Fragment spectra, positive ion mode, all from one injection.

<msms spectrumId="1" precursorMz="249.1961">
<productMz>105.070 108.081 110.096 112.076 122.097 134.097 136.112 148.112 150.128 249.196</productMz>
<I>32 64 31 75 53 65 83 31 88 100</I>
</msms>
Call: Ranked ion formulas (unconfirmed): C15H25N2O+ 0.67. Top candidate: [M+H]+ of C15H24N2O. Assuming C15H25N2O+: assigned ions: 150.128 C10H16N+, 148.112 C10H14N+, 136.112 C9H14N+, 134.097 C9H12N+, 122.097 C8H12N+, 112.076 C6H10NO+, 110.096 C7H12N+, 108.081 C7H10N+, 105.070 C8H9+. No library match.

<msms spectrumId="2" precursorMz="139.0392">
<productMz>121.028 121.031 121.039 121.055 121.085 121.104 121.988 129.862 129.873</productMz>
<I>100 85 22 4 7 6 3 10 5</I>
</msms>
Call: C7H7O3+; most likely C7H6O3 as [M+H]+. No structure assigned.

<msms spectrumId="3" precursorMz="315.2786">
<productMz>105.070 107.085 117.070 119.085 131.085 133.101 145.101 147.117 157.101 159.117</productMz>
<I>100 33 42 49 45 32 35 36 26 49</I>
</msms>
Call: By mass alone: 159.117 C12H15+, 157.101 C12H13+, 147.117 C11H15+, 145.101 C11H13+, 133.101 C10H13+, 131.085 C10H11+, 119.085 C9H11+, 117.070 C9H9+, 107.085 C8H11+, 105.070 C8H9+. Ranked ion formulas (unconfirmed): C21H35N2+ 0.16. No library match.

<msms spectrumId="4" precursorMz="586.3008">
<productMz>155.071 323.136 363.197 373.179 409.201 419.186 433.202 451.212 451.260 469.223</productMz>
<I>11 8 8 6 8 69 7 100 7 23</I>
<assignment>"C8H11O3+" "" "C24H27O3+" "" "C25H29O5+ (loss of C7H15NO4)" "" "" "C27H31O6+ (loss of C5H13NO3)" "" "C27H33O7+ (loss of C5H11NO2)"</assignment>
</msms>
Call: C32H44NO9+; most likely C32H40O9 as [M+NH4]+. No structure assigned.
Chance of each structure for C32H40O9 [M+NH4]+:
  CC=C(C)C(=O)OC1C2(O)C=C3C4CC(=O)OC(c5ccoc5)C4(C)CCC3C(C)(C2=O)C(CC(=O)OC)C1(C)C 0.20
  CC=C(C)C(=O)OC1C2CC3(O)C4=CC(=O)OC(c5ccoc5)C4(C)CCC3C(C)(C2=O)C(CC(=O)OC)C1(C)C 0.10
  Chisomicine B, CC=C(C)C(=O)OC1C2C3OC34C3CC(=O)OC(c5ccoc5)C3(C)CCC4C3(C)C(CC(=O)OC)C1(C)CC23O 0.06
  delta(8,14)-2-hydroxy-6-deoxyswietenine, CC=C(C)C(=O)OC1C2(O)CC3=C4CC(=O)OC(c5ccoc5)C4(C)CCC3C(C)(C2=O)C(CC(=O)OC)C1(C)C 0.06
  CC=C(C)C(=O)OC1C2CC3(O)C4=CC(=O)OC(c5ccoc5)C4(C)CCC3C3(C)C(CC(=O)OC)C1(C)CC23O 0.04
  something else 0.54

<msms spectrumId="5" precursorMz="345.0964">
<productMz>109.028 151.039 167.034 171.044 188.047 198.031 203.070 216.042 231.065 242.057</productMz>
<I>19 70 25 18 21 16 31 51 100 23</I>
<assignment>"C6H5O2+" "C8H7O3+ (loss of C10H10O4)" "C8H7O4+ (loss of C10H10O3)" "C11H7O2+ (loss of C7H10O5)" "C11H8O3+•" "" "C12H11O3+ (loss of C6H6O4)" "C12H8O4+•" "C13H11O4+ (loss of C5H6O3)" "C14H10O4+•"</assignment>
</msms>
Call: Tentatively Pachypodol, COc1cc(O)c2c(=O)c(OC)c(-c3ccc(O)c(OC)c3)oc2c1 (C18H16O7, [M+H]+). Likely class: Flavonoids.
Chance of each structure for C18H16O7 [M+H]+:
  Pachypodol, COc1cc(O)c2c(=O)c(OC)c(-c3ccc(O)c(OC)c3)oc2c1 0.69
  Ayanin, COc1cc(O)c2c(=O)c(OC)c(-c3ccc(OC)c(O)c3)oc2c1 0.23
  something else 0.08
